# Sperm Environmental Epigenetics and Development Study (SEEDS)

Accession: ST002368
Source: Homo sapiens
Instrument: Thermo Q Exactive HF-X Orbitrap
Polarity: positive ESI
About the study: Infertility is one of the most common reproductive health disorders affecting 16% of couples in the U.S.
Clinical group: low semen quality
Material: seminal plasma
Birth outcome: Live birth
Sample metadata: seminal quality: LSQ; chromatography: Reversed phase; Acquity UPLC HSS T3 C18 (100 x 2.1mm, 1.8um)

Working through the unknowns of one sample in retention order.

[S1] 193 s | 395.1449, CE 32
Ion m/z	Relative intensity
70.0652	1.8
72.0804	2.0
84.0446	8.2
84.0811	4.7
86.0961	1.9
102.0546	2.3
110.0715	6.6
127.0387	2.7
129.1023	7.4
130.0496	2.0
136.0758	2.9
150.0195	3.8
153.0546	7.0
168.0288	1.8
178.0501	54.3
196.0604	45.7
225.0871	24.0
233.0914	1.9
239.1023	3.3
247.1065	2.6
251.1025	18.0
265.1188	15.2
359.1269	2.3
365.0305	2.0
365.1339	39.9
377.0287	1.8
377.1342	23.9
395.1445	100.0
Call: Ion formula probably C18H23N2O8+. Confidence 0.58. The spectrum may be mixed.
Peak formulas, by exact mass: 84.0446: C4H6NO+; 84.0811: C5H10N+; 102.0546: C4H8NO2+; 127.0387: C6H7O3+; 129.1023: C6H13N2O+; 136.0758: C8H10NO+; 150.0195: C7H4NO3+; 153.0546: C8H9O3+; 178.0501: C9H8NO3+; 196.0604: C9H10NO4+; 225.0871: C10H13N2O4+; 239.1023: C11H15N2O4+; 251.1025: C12H15N2O4+; 265.1188: C13H17N2O4+; 365.1339: C17H21N2O7+; 377.1342: C18H21N2O7+; 395.1445: precursor

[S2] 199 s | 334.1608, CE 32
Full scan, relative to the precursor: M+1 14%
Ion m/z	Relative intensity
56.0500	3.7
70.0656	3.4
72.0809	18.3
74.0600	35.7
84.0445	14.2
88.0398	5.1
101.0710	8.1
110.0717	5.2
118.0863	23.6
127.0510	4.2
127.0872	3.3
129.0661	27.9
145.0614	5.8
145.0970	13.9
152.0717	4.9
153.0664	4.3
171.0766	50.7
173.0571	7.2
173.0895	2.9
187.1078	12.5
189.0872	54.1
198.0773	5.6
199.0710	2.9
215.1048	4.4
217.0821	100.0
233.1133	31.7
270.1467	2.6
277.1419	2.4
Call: [M+H]+ of C13H23N3O7; a weak lead is Thr-Asp-Val, CC(C)C(NC(=O)C(CC(=O)O)NC(=O)C(N)C(C)O)C(=O)O or something close to it. Likely class: Carboxylic acids and derivatives. Confidence 0.52.
Ranked candidates for C13H23N3O7 [M+H]+: Thr-Asp-Val, CC(C)C(NC(=O)C(CC(=O)O)NC(=O)C(N)C(C)O)C(=O)O, p=38%; not listed, p=62%
Peak formulas, by exact mass: 72.0809: C4H10N+; 74.0600: C3H8NO+; 84.0445: C4H6NO+; 88.0398: C3H6NO2+; 101.0710: C4H9N2O+; 110.0717: C5H8N3+; 118.0863: C5H12NO2+; 127.0510: C5H7N2O2+; 129.0661: C5H9N2O2+; 145.0614: C5H9N2O3+; 145.0970: C6H13N2O2+; 152.0717: C8H10NO2+; 153.0664: C7H9N2O2+; 171.0766: C7H11N2O3+; 187.1078: C8H15N2O3+; 189.0872: C7H13N2O4+; 198.0773: C9H12NO4+; 217.0821: C8H13N2O5+; 233.1133: C9H17N2O5+

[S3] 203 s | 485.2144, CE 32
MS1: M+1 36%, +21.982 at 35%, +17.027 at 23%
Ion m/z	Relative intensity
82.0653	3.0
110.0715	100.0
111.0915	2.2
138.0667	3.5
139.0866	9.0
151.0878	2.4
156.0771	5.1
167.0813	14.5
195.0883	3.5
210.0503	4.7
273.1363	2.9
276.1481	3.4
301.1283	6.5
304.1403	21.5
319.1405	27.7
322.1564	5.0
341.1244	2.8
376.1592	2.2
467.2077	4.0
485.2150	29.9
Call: Ion formula probably C23H29N6O6+. Confidence 0.80.
Peak formulas, by exact mass: 110.0715: C5H8N3+; 139.0866: C7H11N2O+; 156.0771: C6H10N3O2+; 167.0813: C8H11N2O2+; 210.0503: C8H8N3O4+; 304.1403: C14H18N5O3+; 319.1405: C15H19N4O4+; 485.2150: precursor

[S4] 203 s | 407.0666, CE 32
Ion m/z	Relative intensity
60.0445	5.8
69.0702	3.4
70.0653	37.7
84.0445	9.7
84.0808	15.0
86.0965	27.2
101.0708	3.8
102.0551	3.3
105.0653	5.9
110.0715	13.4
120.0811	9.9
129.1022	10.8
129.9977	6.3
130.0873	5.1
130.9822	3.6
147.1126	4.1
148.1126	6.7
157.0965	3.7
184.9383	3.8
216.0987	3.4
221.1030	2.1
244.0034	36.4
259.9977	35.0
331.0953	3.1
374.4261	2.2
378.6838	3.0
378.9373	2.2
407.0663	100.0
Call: Low-mass fragments fit 148.1126 C10H14N+, 147.1126 C6H15N2O2+, 129.1022 C6H13N2O+, 120.0811 C8H10N+, 110.0715 C5H8N3+, 102.0551 C4H8NO2+, 101.0708 C4H9N2O+, 86.0965 C5H12N+, 84.0808 C5H10N+, 84.0445 C4H6NO+, 70.0653 C4H8N+, 69.0702 C5H9+, 60.0445 C2H6NO+. Often a marker: 120.0811 (phenylalanine immonium), 110.0715 (histidine immonium), 86.0965 (leucine or isoleucine immonium); isomers are possible. No formula scored well. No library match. The spectrum may be mixed.

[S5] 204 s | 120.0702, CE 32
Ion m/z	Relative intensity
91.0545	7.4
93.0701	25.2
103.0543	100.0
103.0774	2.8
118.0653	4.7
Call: Low-mass fragments fit 91.0545 C7H7+. No formula scored well. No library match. The spectrum may be mixed.

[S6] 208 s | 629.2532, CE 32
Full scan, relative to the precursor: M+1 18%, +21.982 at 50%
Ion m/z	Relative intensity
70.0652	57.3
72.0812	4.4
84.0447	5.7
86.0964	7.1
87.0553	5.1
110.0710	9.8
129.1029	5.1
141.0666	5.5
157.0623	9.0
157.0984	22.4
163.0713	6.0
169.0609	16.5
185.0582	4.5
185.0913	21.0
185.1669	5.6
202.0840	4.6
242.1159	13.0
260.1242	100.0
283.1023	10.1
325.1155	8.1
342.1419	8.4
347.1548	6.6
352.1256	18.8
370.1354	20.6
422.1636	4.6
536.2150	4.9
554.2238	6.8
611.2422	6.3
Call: Low-mass fragments fit 169.0609 C7H9N2O3+, 129.1029 C6H13N2O+, 110.0710 C5H8N3+, 87.0553 C3H7N2O+, 86.0964 C5H12N+, 84.0447 C4H6NO+, 70.0652 C4H8N+. Often a marker: 70.0652 (proline immonium); isomers are possible. No formula scored well. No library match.

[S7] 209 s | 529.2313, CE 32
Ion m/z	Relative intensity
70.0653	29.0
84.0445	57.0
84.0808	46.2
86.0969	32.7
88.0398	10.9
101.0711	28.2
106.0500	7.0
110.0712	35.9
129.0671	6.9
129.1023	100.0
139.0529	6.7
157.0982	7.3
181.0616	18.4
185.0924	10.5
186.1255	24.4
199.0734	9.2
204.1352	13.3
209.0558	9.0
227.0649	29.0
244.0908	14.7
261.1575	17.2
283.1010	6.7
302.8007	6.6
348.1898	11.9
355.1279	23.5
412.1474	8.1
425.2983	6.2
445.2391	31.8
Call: Low-mass fragments fit 129.1023 C6H13N2O+, 110.0712 C5H8N3+, 106.0500 C3H8NO3+, 101.0711 C4H9N2O+, 88.0398 C3H6NO2+, 86.0969 C5H12N+, 84.0808 C5H10N+, 84.0445 C4H6NO+, 70.0653 C4H8N+. Often a marker: 110.0712 (histidine immonium), 86.0969 (leucine or isoleucine immonium), 84.0808 (lysine or pipecolate immonium); isomers are possible. No formula scored well. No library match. The spectrum may be mixed.

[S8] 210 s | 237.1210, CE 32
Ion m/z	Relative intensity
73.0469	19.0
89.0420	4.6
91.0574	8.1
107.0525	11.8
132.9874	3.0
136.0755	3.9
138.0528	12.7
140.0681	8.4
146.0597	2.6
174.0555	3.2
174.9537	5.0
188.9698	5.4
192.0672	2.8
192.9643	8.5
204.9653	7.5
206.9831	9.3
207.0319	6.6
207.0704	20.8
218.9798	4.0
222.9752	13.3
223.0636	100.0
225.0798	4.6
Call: The ion is C10H18N2NaO3+. This ion alone may not settle the call. The spectrum may be mixed.

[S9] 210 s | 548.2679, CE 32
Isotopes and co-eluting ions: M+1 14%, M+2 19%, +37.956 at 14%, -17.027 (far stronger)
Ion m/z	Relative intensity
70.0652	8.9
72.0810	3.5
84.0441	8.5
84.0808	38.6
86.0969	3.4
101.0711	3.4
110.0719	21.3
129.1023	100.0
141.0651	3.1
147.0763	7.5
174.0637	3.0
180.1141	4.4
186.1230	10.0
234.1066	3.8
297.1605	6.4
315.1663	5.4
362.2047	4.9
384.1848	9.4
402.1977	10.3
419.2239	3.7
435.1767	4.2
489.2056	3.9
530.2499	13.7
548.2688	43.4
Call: Low-mass fragments fit 147.0763 C5H11N2O3+, 129.1023 C6H13N2O+, 84.0808 C5H10N+, 84.0441 C4H6NO+, 70.0652 C4H8N+. Often a marker: 84.0808 (lysine or pipecolate immonium); isomers are possible. No formula scored well. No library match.

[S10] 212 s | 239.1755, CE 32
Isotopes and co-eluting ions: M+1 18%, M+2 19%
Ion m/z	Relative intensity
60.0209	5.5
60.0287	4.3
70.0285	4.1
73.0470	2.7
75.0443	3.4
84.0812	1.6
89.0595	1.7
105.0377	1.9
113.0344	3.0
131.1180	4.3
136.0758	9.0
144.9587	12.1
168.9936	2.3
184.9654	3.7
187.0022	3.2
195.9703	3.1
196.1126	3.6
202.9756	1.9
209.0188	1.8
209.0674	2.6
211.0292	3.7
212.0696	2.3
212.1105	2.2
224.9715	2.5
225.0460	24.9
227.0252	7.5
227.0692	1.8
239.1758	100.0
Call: Low-mass fragments fit 136.0758 C8H10NO+, 131.1180 C6H15N2O+, 113.0344 C4H5N2O2+, 89.0595 C4H9O2+, 84.0812 C5H10N+, 75.0443 C3H7O2+, 70.0285 C3H4NO+. Often a marker: 136.0758 (tyrosine immonium); isomers are possible. No formula scored well. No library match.

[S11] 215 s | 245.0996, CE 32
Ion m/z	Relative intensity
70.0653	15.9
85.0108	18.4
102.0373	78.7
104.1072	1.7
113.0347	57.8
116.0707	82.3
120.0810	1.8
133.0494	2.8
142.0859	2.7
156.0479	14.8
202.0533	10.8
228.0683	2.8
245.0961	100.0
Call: Low-mass fragments fit 116.0707 C5H10NO2+, 113.0347 C4H5N2O2+, 70.0653 C4H8N+. Often a marker: 70.0653 (proline immonium); isomers are possible. No formula scored well. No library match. The spectrum may be mixed.

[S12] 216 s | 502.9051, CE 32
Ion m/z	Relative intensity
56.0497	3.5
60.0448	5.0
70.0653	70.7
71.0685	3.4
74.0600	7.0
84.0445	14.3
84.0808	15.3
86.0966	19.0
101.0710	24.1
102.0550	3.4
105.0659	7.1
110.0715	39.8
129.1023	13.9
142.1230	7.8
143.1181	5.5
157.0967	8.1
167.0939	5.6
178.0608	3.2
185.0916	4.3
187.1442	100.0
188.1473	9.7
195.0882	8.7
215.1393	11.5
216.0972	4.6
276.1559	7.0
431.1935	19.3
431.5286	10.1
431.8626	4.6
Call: Low-mass fragments fit 143.1181 C7H15N2O+, 142.1230 C8H16NO+, 129.1023 C6H13N2O+, 110.0715 C5H8N3+, 105.0659 C3H9N2O2+, 101.0710 C4H9N2O+, 86.0966 C5H12N+, 84.0808 C5H10N+, 84.0445 C4H6NO+, 74.0600 C3H8NO+, 70.0653 C4H8N+. Often a marker: 110.0715 (histidine immonium), 86.0966 (leucine or isoleucine immonium), 84.0808 (lysine or pipecolate immonium); isomers are possible. No formula scored well. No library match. The spectrum may be mixed.

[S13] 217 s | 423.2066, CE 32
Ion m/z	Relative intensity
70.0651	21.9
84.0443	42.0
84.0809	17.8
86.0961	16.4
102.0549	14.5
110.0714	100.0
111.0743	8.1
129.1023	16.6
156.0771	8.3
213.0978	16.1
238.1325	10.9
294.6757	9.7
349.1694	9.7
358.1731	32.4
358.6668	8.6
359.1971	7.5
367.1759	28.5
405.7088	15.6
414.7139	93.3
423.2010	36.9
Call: Low-mass fragments fit 156.0771 C6H10N3O2+, 129.1023 C6H13N2O+, 110.0714 C5H8N3+, 102.0549 C4H8NO2+, 86.0961 C5H12N+, 84.0809 C5H10N+, 84.0443 C4H6NO+, 70.0651 C4H8N+. Often a marker: 110.0714 (histidine immonium), 86.0961 (leucine or isoleucine immonium), 84.0809 (lysine or pipecolate immonium); isomers are possible. No formula scored well. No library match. The spectrum may be mixed.

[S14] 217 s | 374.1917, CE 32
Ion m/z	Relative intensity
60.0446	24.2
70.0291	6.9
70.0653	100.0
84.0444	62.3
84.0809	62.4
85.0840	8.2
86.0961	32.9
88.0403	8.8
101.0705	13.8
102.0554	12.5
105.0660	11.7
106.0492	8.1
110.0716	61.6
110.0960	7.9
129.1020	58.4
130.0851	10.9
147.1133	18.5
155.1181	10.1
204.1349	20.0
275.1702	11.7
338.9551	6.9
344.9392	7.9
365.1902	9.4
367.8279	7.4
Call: Low-mass fragments fit 155.1181 C8H15N2O+, 147.1133 C6H15N2O2+, 129.1020 C6H13N2O+, 110.0960 C7H12N+, 110.0716 C5H8N3+, 105.0660 C3H9N2O2+, 102.0554 C4H8NO2+, 101.0705 C4H9N2O+, 86.0961 C5H12N+, 84.0809 C5H10N+, 84.0444 C4H6NO+, 70.0653 C4H8N+, 70.0291 C3H4NO+, 60.0446 C2H6NO+. Often a marker: 110.0716 (histidine immonium), 86.0961 (leucine or isoleucine immonium), 84.0809 (lysine or pipecolate immonium); isomers are possible. No formula scored well. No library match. The spectrum may be mixed.

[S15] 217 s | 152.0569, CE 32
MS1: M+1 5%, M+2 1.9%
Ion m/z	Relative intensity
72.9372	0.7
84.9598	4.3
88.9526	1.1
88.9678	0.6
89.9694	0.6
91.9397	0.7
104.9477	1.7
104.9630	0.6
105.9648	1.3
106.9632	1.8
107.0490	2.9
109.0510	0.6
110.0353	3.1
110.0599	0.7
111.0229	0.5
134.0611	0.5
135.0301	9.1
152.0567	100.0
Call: The ion is C5H6N5O+.

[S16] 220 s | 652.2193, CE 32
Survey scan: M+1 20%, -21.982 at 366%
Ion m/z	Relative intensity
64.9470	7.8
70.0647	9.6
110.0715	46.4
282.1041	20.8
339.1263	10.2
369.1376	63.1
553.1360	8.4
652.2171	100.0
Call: Low-mass fragments fit 110.0715 C5H8N3+, 70.0647 C4H8N+. Often a marker: 110.0715 (histidine immonium), 70.0647 (proline immonium); isomers are possible. No formula scored well. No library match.

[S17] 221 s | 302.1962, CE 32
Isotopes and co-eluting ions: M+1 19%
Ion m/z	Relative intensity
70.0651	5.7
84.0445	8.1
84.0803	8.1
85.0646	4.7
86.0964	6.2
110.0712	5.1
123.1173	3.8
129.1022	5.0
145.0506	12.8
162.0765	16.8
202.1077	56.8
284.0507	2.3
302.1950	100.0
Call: [M+H]+ of C15H27NO5, probably CC1(C)CC(O)CC(C)(C)N1CCOC(=O)CCC(=O)O. Confidence 0.71.
Ranked candidates for C15H27NO5 [M+H]+: CC1(C)CC(O)CC(C)(C)N1CCOC(=O)CCC(=O)O, p=71%; not listed, p=29%
Peak formulas, by exact mass: 70.0651: C4H8N+; 84.0445: C4H6NO+; 84.0803: C5H10N+ tetrahydropyridinium (piperidine type); 85.0646: C5H9O+; 86.0964: C5H12N+; 123.1173: C9H15+; 145.0506: C6H9O4+ (*CCOC(=O)CCC(=O)O); 162.0765: C6H12NO4+; 202.1077: C9H16NO4+; 302.1950: precursor

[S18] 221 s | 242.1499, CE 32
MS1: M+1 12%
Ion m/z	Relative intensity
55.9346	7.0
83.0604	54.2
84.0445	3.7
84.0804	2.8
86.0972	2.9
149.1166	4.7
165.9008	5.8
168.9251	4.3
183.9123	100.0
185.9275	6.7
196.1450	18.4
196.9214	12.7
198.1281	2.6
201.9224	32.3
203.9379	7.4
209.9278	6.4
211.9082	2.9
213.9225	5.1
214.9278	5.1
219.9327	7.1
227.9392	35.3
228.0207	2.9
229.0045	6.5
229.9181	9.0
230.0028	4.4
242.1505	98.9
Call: The ion is C11H20N3O3+. This ion alone may not settle the call. Much of the strong signal is not assigned to this ion.

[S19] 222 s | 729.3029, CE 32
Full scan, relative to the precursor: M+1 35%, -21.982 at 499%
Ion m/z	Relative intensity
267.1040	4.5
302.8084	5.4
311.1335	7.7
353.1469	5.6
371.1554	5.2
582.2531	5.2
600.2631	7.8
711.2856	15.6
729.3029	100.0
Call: Likely formula C27H46N8O14 ([M+Na]+, ion C27H46N8NaO14+). Likely class: Polypeptides. This ion alone may not settle the call. Confidence 0.87.
Peak formulas, by exact mass: 267.1040: C6H15N6O6+; 729.3029: precursor
